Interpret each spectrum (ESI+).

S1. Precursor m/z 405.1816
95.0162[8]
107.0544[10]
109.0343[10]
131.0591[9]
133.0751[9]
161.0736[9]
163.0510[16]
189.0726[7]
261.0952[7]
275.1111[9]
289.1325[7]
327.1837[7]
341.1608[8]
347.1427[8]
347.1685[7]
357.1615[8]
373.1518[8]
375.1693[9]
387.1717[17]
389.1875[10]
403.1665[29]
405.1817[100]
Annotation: Tentative composition C24H25N2O4+. Eluted at 0.5 min.

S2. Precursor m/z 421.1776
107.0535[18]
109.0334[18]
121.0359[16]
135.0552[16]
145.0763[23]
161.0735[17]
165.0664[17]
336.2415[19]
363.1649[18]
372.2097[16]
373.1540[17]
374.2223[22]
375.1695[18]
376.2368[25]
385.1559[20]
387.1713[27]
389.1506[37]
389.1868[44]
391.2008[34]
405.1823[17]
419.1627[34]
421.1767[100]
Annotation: Tentative composition C24H25N2O5+. This scan alone may not settle the call. Eluted at 0.5 min.

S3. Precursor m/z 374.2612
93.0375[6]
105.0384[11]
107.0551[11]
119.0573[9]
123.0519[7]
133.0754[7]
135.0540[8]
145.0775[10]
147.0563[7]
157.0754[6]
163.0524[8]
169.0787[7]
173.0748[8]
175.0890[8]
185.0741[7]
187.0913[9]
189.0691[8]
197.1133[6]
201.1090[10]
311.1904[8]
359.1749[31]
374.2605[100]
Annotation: No annotation. Eluted at 0.6 min.

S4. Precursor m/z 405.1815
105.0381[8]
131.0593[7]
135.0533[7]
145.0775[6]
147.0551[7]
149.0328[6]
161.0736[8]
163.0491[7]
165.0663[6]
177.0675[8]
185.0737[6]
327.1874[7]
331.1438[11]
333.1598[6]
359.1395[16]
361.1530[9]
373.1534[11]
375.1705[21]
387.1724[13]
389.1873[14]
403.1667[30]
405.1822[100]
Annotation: Tentative composition C24H25N2O4+. Eluted at 0.6 min.

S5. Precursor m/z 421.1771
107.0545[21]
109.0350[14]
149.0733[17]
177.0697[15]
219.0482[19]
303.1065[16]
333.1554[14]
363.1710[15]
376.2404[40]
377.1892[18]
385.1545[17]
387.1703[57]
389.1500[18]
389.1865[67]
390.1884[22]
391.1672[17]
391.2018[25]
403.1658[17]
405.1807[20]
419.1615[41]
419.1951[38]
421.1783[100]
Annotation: Mass differences fit H2O to 403.1658, CH4O to 389.1500, 2 H2O to 385.1545. Eluted at 0.6 min.

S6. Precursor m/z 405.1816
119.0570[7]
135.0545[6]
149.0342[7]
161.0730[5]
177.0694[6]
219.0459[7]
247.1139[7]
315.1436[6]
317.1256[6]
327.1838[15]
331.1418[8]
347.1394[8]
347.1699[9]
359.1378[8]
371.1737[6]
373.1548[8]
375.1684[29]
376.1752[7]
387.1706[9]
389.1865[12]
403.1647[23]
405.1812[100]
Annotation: Tentative composition C24H25N2O4+. This scan alone may not settle the call. Eluted at 0.6 min.

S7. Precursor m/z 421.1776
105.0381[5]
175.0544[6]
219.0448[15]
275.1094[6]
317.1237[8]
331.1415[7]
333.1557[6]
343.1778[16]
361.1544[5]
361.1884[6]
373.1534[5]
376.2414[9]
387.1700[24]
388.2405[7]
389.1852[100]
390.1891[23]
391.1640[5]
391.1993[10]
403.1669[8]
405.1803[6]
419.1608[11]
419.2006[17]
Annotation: Tentative composition C24H25N2O5+. This scan alone may not settle the call. Eluted at 0.6 min.

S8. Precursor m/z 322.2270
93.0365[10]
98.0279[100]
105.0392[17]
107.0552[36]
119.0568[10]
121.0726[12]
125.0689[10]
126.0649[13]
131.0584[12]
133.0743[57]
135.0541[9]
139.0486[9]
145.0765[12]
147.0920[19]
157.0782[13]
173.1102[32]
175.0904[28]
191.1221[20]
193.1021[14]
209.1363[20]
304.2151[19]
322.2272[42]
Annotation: Mass differences fit H2O to 304.2151. Eluted at 0.6 min.

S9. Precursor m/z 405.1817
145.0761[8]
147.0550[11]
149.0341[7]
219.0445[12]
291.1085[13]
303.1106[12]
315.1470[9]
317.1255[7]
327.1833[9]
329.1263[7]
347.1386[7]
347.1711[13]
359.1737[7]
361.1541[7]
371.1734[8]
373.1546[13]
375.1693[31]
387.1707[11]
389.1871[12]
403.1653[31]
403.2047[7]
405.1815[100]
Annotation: Tentative composition C24H25N2O4+. Eluted at 0.6 min.

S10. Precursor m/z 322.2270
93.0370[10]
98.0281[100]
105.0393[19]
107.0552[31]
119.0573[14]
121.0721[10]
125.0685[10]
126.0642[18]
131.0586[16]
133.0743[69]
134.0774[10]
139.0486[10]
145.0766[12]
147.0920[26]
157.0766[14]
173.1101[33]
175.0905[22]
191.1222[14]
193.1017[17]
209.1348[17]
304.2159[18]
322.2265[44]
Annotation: Mass differences fit H2O to 304.2159. Eluted at 0.7 min.

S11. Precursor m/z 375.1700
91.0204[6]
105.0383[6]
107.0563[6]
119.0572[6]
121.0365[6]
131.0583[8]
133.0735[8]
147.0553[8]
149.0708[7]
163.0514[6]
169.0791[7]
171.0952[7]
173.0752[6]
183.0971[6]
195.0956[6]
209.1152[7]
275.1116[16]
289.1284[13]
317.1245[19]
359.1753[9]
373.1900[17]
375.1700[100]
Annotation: Unassigned. Eluted at 0.7 min.

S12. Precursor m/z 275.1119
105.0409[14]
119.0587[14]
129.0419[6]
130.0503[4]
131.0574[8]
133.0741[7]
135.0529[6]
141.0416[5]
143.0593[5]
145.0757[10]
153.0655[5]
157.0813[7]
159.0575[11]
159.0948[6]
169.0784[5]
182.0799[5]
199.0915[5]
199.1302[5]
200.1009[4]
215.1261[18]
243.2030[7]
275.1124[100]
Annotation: Low-mass fragments fit 153.0655 C7H9N2O2+, 130.0503 C5H8NO3+. Eluted at 0.7 min.

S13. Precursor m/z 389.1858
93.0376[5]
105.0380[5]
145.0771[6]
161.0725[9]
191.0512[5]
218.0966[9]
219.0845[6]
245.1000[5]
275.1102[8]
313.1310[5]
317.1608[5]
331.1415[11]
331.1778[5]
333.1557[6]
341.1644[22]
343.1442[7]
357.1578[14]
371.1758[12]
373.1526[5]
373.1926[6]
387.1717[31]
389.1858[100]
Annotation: Tentative composition C24H25N2O3+. May be an in-source fragment. Eluted at 0.7 min.

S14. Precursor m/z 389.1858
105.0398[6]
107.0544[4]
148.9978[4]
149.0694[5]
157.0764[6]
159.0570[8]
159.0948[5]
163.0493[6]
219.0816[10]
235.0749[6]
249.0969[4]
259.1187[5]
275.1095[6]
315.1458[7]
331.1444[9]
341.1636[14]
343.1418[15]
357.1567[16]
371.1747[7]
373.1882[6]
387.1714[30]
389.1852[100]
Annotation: Tentative composition C24H25N2O3+. May be an in-source fragment. Eluted at 0.7 min.

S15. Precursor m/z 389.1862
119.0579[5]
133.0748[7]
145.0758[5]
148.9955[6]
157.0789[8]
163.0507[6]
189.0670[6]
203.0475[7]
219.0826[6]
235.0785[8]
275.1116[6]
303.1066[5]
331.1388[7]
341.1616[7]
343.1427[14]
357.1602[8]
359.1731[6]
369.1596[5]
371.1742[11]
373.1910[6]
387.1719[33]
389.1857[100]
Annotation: Tentative composition C24H25N2O3+. May be an in-source fragment. Eluted at 0.7 min.

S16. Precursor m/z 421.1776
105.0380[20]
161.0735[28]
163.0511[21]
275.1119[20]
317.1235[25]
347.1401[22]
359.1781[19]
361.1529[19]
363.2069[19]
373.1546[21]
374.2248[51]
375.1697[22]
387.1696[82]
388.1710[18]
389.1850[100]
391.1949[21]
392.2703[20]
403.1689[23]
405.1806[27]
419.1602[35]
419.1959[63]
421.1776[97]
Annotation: Tentative composition C24H25N2O5+. This scan alone may not settle the call. Eluted at 0.8 min.

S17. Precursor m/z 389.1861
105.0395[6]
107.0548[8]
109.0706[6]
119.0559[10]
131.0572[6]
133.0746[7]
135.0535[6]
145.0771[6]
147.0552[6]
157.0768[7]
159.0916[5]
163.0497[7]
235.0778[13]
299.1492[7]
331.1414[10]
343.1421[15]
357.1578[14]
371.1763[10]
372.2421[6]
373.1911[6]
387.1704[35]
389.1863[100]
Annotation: No confident match or formula. Eluted at 0.8 min.

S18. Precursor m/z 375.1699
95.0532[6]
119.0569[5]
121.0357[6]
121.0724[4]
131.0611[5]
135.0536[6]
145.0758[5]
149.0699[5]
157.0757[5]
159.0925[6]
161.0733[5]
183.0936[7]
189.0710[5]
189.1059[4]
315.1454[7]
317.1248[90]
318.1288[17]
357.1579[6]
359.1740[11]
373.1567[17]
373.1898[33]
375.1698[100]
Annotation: Unassigned. Eluted at 0.8 min.

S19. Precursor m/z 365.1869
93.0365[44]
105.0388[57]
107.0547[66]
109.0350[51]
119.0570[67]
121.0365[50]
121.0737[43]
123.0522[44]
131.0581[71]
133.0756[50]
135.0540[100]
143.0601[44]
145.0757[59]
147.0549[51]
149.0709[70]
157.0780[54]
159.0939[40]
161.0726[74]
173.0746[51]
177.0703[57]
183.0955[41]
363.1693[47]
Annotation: Unassigned. Eluted at 0.8 min.

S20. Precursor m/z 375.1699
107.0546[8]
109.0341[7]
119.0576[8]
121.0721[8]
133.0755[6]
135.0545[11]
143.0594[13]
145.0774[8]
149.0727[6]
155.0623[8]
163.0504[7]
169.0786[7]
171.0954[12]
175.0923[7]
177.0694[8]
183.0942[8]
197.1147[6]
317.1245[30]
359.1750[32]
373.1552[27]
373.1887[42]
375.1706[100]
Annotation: No confident match or formula. Eluted at 0.8 min.

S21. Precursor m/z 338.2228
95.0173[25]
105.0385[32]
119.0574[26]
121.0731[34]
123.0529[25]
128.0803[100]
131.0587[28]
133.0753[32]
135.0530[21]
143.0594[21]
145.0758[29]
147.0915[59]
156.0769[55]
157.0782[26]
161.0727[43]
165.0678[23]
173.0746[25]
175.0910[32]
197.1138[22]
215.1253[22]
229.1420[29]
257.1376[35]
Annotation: No confident match or formula. Eluted at 0.9 min.

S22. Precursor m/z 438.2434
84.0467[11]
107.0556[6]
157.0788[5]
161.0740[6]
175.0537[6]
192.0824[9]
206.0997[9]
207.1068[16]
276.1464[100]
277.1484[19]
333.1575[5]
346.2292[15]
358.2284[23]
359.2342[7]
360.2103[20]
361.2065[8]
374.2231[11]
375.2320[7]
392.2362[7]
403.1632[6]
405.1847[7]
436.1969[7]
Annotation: Tentative formulas, best first: C22H36N3O4S+ (64% of fragment height). Eluted at 0.9 min.

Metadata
Organism or sample type: Sarcophyton glaucum
MS platform: maXis
Material: soft coral tissue, dried
Genotype: clade D
Extract: dichloromethane-methanol (1:1)
Latitude and longitude as deposited: 7.27 N, 134.53 E
Method: C18 reverse phase, ESI positive, maXis
Project: Sarcophyton coral samples from Palau
